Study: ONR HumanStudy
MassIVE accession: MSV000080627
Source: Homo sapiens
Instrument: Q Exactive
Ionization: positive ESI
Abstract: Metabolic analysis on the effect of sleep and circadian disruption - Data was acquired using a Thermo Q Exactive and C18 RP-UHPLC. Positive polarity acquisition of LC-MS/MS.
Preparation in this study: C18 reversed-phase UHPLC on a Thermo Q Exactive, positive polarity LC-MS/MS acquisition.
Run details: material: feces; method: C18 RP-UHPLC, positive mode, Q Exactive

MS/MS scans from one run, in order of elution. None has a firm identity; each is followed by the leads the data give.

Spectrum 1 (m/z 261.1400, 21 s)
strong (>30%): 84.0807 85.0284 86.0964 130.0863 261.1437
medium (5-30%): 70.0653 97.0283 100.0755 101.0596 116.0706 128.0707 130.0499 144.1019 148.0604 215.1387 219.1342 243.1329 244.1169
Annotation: By mass alone: 84.0807 C5H10N+, 70.0653 C4H8N+. Commonly read as 84.0807 (lysine or pipecolate immonium), 70.0653 (proline immonium), though other structures fit. No formula scored well. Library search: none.

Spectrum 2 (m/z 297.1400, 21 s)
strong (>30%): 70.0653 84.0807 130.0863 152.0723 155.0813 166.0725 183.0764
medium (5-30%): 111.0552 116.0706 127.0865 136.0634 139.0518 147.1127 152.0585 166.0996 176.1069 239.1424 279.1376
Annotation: By mass alone: 111.0552 C5H7N2O+, 84.0807 C5H10N+, 70.0653 C4H8N+. Commonly read as 84.0807 (lysine or pipecolate immonium), 70.0653 (proline immonium), though other structures fit. No formula scored well. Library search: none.

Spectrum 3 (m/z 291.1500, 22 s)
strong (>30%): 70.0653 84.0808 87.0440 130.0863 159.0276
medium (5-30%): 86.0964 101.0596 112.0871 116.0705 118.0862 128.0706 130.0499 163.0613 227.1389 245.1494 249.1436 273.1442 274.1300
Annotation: By mass alone: 87.0440 C4H7O2+, 84.0808 C5H10N+, 70.0653 C4H8N+. Commonly read as 84.0808 (lysine or pipecolate immonium), 70.0653 (proline immonium), though other structures fit. No formula scored well. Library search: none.

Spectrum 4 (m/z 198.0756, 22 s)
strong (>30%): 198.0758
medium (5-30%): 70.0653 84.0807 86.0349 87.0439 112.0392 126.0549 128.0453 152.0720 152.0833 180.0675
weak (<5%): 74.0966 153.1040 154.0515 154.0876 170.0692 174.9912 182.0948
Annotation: Ion formula C9H12NO4+; adduct and structure open. A better scan would help confirm this.

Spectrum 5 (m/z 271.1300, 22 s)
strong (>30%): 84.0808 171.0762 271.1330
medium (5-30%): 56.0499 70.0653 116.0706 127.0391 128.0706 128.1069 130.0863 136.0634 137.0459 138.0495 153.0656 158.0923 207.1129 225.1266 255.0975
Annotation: Losses from the precursor: CH2O2 + H2O to 207.1129. By mass alone: 171.0762 C7H11N2O3+, 84.0808 C5H10N+, 56.0499 C3H6N+. Commonly read as 84.0808 (lysine or pipecolate immonium), though other structures fit. Formula candidates: C12H19N2O5+, score 0.25. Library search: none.

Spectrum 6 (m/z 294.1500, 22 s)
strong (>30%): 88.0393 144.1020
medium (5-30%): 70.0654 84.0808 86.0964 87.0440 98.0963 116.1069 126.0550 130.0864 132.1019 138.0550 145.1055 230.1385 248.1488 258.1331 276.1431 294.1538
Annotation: By mass alone: 88.0393 C3H6NO2+, 87.0440 C4H7O2+, 84.0808 C5H10N+. Commonly read as 84.0808 (lysine or pipecolate immonium), though other structures fit. Formula candidates: C19H20NO2+, score 0.56. The first would be C19H19NO2 as [M+H]+. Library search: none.

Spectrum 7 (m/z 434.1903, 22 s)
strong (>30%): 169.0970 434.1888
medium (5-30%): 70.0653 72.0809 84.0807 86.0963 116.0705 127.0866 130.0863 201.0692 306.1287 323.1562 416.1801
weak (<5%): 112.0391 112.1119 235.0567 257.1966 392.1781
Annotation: Losses from the precursor: H2O to 416.1801, C2H2O to 392.1781. C17H32N5O4S2+; most likely C17H31N5O4S2 as [M+H]+. No structure assigned.

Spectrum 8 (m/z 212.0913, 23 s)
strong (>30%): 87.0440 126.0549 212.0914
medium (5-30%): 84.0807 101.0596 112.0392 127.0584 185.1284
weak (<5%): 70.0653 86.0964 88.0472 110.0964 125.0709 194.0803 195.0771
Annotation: C10H14NO4+; most likely C10H13NO4 as [M+H]+. No structure assigned.
Possible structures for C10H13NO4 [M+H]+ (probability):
4-(3-hydroxy-2-methyl-4-oxo-1-pyridinyl)butanoic acid, Cc1c(O)c(=O)ccn1CCCC(=O)O 0.12
4-[5-hydroxy-2-(hydroxymethyl)pyridin-1-ium-1-yl]butanoate, O=C([O-])CCC[n+]1cc(O)ccc1CO 0.04
other 0.84

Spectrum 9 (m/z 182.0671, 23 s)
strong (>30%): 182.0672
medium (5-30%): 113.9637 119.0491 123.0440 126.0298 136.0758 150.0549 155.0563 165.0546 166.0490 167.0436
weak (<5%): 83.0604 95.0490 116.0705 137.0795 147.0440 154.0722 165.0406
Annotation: Losses from the precursor: NH3 to 165.0406, HCN to 155.0563, CO to 154.0722. Best ion formula, uncertain: C6H8N5O2+. A better scan would help confirm this.

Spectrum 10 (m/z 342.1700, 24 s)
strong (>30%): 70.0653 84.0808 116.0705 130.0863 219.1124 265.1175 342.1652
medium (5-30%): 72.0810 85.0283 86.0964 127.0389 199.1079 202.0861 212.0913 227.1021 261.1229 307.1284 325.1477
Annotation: By mass alone: 116.0705 C5H10NO2+, 84.0808 C5H10N+, 70.0653 C4H8N+. Commonly read as 84.0808 (lysine or pipecolate immonium), 70.0653 (proline immonium), though other structures fit. No formula scored well. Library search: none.

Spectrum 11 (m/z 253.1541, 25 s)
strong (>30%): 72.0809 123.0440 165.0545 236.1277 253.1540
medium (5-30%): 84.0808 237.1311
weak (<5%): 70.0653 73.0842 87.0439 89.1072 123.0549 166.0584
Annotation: Losses from the precursor: NH3 to 236.1277. Likely N-(4-aminobutyl)-3-(3,4-dihydroxyphenyl)propanimidic acid, NCCCCNC(=O)CCc1ccc(O)c(O)c1 (C13H20N2O3, [M+H]+).
Possible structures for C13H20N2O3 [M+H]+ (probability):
N-(4-aminobutyl)-3-(3,4-dihydroxyphenyl)propanimidic acid, NCCCCNC(=O)CCc1ccc(O)c(O)c1 0.74
other 0.26

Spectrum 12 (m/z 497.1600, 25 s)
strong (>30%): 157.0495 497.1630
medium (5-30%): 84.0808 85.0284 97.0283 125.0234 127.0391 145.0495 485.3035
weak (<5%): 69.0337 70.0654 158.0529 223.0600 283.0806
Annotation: By mass alone: 85.0284 C4H5O2+, 84.0808 C5H10N+. Formula candidates: C18H29N2O14+, score 0.16. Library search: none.

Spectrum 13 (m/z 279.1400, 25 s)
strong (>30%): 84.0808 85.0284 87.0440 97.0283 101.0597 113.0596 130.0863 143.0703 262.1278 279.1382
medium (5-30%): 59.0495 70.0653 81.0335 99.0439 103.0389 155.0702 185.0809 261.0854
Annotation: By mass alone: 87.0440 C4H7O2+, 85.0284 C4H5O2+, 59.0495 C3H7O+. No formula scored well. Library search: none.

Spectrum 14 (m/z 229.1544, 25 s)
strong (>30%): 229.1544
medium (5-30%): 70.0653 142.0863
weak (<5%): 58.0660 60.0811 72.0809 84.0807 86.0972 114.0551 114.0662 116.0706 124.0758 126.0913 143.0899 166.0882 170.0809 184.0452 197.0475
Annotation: [M]+ of C11H21N2O3; best candidate, uncertain: Tmap, CC(C(=O)N1CCCC1C(=O)[O-])[N+](C)(C)C. Likely class: Carboxylic acids and derivatives.
Possible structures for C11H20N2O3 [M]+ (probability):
Tmap, CC(C(=O)N1CCCC1C(=O)[O-])[N+](C)(C)C 0.68
other 0.32

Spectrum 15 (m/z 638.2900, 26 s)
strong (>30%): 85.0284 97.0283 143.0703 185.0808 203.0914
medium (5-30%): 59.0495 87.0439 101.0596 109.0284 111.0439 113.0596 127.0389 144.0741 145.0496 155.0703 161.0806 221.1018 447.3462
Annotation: C24H48NO18+; most likely C24H44O18 as [M+NH4]+. No structure assigned. Likely class: Organooxygen compounds.
